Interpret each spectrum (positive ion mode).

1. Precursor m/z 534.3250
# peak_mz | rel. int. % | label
109.102 | 1 | C8H13+
120.969 | 1 | 
207.138 | 1 | C13H19O2+
224.138 | 1 | C14H19NNa+
233.144 | 2 | 
359.282 | 2 | 
368.288 | 3 | C23H39NNaO+
368.791 | 2 | 
369.289 | 1 | 
369.787 | 1 | 
433.270 | 1 | 
516.306 | 5 | C31H43NNaO4+ (loss of H2O)
517.312 | 3 | 
534.320 | 100 | C31H45NNaO5+ precursor
ID: Ion C31H45NNaO5+, likely [M+Na]+ of C31H45NO5; structure open. Another ion of the same compound would help confirm this. (p = 0.73). Eluted at 7.0 min.

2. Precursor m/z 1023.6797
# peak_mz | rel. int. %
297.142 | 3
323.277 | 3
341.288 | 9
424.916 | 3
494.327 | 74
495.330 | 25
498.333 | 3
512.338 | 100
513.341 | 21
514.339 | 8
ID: Tentative composition C62H91N2O10+. Likely class: Steroids and steroid derivatives. (p = 0.90). Eluted at 7.0 min.
Possible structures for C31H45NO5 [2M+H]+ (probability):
CC(CCC(=O)Nc1ccc(O)c(C(=O)O)c1)C1CCC2C3CCC4CC(O)CCC4(C)C3CCC12C (in silico) (0.19)
none of these (0.81)

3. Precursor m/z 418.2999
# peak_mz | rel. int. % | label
97.101 | 9 | C7H13+
108.045 | 14 | C6H6NO+
110.060 | 16 | C6H8NO+
121.100 | 10 | C9H13+
136.039 | 100 | C7H6NO2+
152.034 | 47 | C7H6NO3+
154.050 | 25 | C7H8NO3+
204.066 | 13 | C11H10NO3+
218.080 | 15 | C12H12NO3+
232.097 | 11 | C13H14NO3+
246.111 | 10 | C14H16NO3+
321.213 | 17 | 
339.225 | 20 | 
357.236 | 12 | C23H33O3+ (loss of C2H7NO)
ID: Tentative composition C25H40NO4+. Another ion of the same compound would help confirm this. (p = 0.63). Eluted at 7.1 min.

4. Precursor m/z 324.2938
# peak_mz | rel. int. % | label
62.061 | 27 | 
67.055 | 72 | C5H7+
69.070 | 21 | C5H9+
77.006 | 15 | 
79.055 | 41 | C6H7+
81.070 | 74 | C6H9+
91.055 | 24 | C7H7+
93.070 | 29 | C7H9+
95.016 | 18 | 
95.086 | 100 | C7H11+
105.071 | 27 | C8H9+
107.087 | 14 | C8H11+
109.102 | 33 | C8H13+
306.281 | 28 | C20H36NO+ (loss of H2O)
ID: The ion is C20H38NO2+. This scan alone may not settle the call. (p = 0.90). Eluted at 7.2 min.

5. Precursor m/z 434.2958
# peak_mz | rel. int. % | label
71.087 | 9 | C5H11+
79.053 | 9 | C6H7+
81.070 | 12 | C6H9+
95.084 | 11 | C7H11+
108.045 | 19 | C6H6NO+
109.103 | 12 | 
123.116 | 13 | C9H15+
136.040 | 100 | C7H6NO2+
137.041 | 19 | 
138.987 | 14 | 
141.128 | 46 | C9H17O+
154.050 | 34 | C7H8NO3+
157.001 | 11 | 
416.287 | 11 | 
ID: Tentative composition C25H40NO5+. This scan alone may not settle the call. (p = 0.86). Eluted at 7.3 min.

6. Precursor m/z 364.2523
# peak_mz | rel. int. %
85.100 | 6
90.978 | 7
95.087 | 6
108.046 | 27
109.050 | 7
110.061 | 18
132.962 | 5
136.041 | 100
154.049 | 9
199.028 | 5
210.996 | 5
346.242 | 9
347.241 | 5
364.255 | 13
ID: The ion is C21H34NO4+. Eluted at 7.6 min.

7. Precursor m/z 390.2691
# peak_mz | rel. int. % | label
83.085 | 16 | C6H11+
108.043 | 25 | C6H6NO+
116.967 | 16 | 
134.022 | 13 | C7H4NO2+
136.040 | 100 | C7H6NO2+
152.033 | 34 | C7H6NO3+
194.133 | 16 | 
200.154 | 17 | 
212.145 | 18 | 
221.150 | 25 | 
233.143 | 16 | 
242.147 | 20 | 
246.112 | 22 | C14H16NO3+
368.792 | 14 | 
ID: Ion C23H36NO4+, likely [M+H]+ of C23H35NO4; structure open. Likely class: Benzene and substituted derivatives. This scan alone may not settle the call. (p = 0.80). Eluted at 7.7 min.

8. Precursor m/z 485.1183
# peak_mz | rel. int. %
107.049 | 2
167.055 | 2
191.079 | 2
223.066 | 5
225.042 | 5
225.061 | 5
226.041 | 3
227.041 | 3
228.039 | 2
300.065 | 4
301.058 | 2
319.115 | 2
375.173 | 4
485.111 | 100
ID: Tentative composition C23H21F3N2NaO3S+. Another ion of the same compound would help confirm this. (p = 0.86). Eluted at 7.8 min.

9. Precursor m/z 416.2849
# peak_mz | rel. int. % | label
81.069 | 24 | C6H9+
95.086 | 41 | C7H11+
108.044 | 16 | C6H6NO+
109.100 | 18 | C8H13+
133.102 | 12 | C10H13+
134.023 | 15 | C7H4NO2+
136.039 | 100 | C7H6NO2+
152.034 | 51 | C7H6NO3+
154.050 | 32 | C7H8NO3+
204.066 | 15 | C11H10NO3+
218.082 | 14 | C12H12NO3+
222.077 | 11 | C11H12NO4+
232.098 | 14 | C13H14NO3+
250.107 | 13 | C13H16NO4+
ID: Ion C25H38NO4+, likely [M+H]+ of C25H37NO4; structure open. This scan alone may not settle the call. (p = 0.71). Eluted at 7.9 min.

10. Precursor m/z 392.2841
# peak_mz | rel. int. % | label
71.086 | 3 | 
80.051 | 4 | 
81.070 | 3 | 
83.085 | 3 | 
85.100 | 3 | 
95.086 | 5 | C7H11+
108.045 | 26 | C6H6NO+
110.060 | 11 | C6H8NO+
136.040 | 100 | C7H6NO2+
137.042 | 8 | 
154.050 | 10 | C7H8NO3+
164.034 | 3 | 
374.270 | 8 | C23H36NO3+ (loss of H2O)
392.282 | 18 | C23H38NO4+ precursor
ID: Likely 5-(hexadecanoylamino)-2-hydroxybenzoic acid, CCCCCCCCCCCCCCCC(=O)Nc1ccc(O)c(C(=O)O)c1 or a close isomer (C23H37NO4, [M+H]+). Likely class: Benzene and substituted derivatives. (p = 0.74). Eluted at 8.2 min.
Possible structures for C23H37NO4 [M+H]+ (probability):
5-(hexadecanoylamino)-2-hydroxybenzoic acid, CCCCCCCCCCCCCCCC(=O)Nc1ccc(O)c(C(=O)O)c1 (0.74)
none of these (0.26)

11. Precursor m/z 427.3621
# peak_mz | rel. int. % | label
69.071 | 18 | C5H9+
107.087 | 7 | C8H11+
123.044 | 9 | C7H7O2+
137.097 | 7 | C9H13O+
149.094 | 15 | C10H13O+
165.092 | 100 | C10H13O2+
175.114 | 12 | 
177.091 | 17 | C11H13O2+
191.108 | 14 | C12H15O2+
203.108 | 11 | C13H15O2+
205.123 | 12 | C13H17O2+
219.143 | 10 | 
231.136 | 10 | C15H19O2+
241.190 | 6 | 
ID: Tentative composition C29H47O2+. Likely class: Prenol lipids. This scan alone may not settle the call. (p = 0.90). Eluted at 8.2 min.
Possible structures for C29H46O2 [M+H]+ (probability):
CC(C)=CCCC(C)=CCCC(C)CCCC1(C)CCc2c(C)c(O)c(C)c(C)c2O1 (0.39)
none of these (0.61)

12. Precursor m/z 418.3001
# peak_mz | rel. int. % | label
81.070 | 6 | C6H9+
83.086 | 7 | C6H11+
93.069 | 9 | C7H9+
95.086 | 6 | C7H11+
108.046 | 17 | 
134.025 | 9 | 
136.040 | 100 | C7H6NO2+
138.060 | 7 | 
152.034 | 20 | C7H6NO3+
154.050 | 16 | C7H8NO3+
180.029 | 6 | C8H6NO4+
218.079 | 6 | C12H12NO3+
232.099 | 7 | 
418.298 | 10 | 
ID: A weak lead: FA 18:1 amide of 5-aminosalicylic acid, C25H39NO4, [M+H]+. (p = 0.52). Eluted at 8.3 min.

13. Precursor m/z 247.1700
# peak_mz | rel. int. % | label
83.061 | 12 | C4H7N2+
107.061 | 17 | C6H7N2+
116.967 | 14 | 
124.086 | 100 | C6H10N3+
132.080 | 6 | C9H10N+
135.981 | 8 | 
148.086 | 17 | C8H10N3+ (loss of C4H9N3)
152.991 | 5 | 
ID: Tentative composition C12H19N6+. (p = 0.74). Eluted at 8.9 min.

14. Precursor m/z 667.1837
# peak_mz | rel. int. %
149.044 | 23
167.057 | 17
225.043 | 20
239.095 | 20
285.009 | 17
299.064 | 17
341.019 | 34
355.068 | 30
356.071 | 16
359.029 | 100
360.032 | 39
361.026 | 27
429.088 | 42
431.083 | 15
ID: Reads as siloxane background ion. (p = 0.95). Eluted at 9.5 min.

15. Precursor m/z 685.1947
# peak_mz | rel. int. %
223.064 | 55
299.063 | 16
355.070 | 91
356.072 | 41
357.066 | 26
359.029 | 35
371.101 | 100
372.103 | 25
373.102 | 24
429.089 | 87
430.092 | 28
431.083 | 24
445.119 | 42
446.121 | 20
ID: Reads as siloxane background ion. (p = 0.95). Eluted at 9.5 min.

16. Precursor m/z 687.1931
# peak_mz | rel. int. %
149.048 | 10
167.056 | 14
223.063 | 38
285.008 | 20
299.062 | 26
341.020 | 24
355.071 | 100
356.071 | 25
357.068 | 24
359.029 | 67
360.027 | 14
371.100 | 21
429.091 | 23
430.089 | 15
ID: Reads as siloxane background ion. (p = 0.95). Eluted at 9.5 min.

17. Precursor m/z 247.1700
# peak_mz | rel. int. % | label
66.035 | 6 | C4H4N+
83.063 | 7 | 
95.086 | 5 | C7H11+
107.059 | 14 | C6H7N2+
124.087 | 100 | C6H10N3+
125.089 | 7 | 
148.090 | 13 | 
165.110 | 6 | 
ID: Tentative composition C12H19N6+. (p = 0.74). Eluted at 9.9 min.

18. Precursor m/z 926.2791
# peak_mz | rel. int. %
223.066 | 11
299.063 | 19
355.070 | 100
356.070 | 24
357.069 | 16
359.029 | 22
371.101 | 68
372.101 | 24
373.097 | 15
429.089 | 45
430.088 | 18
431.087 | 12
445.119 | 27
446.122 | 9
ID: Reads as siloxane background ion. (p = 0.95). Eluted at 10.9 min.

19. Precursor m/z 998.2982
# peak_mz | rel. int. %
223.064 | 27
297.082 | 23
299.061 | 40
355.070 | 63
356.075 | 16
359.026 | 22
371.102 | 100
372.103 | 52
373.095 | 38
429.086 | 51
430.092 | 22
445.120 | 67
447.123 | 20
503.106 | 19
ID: Reads as siloxane background ion. (p = 0.95). Eluted at 11.4 min.

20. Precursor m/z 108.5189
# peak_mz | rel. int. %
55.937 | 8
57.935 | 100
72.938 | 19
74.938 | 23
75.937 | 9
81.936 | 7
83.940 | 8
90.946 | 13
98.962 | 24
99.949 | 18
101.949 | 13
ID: Reads as inorganic or metal-containing ion. (p = 0.80). Eluted at 12.2 min.

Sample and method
Organism or sample type: Homo sapiens
Acquired on: maXis
Preparation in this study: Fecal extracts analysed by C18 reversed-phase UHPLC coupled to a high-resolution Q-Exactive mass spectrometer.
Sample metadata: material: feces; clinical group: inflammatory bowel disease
Dataset: IBD Severity Part 2 Human Samples
MassIVE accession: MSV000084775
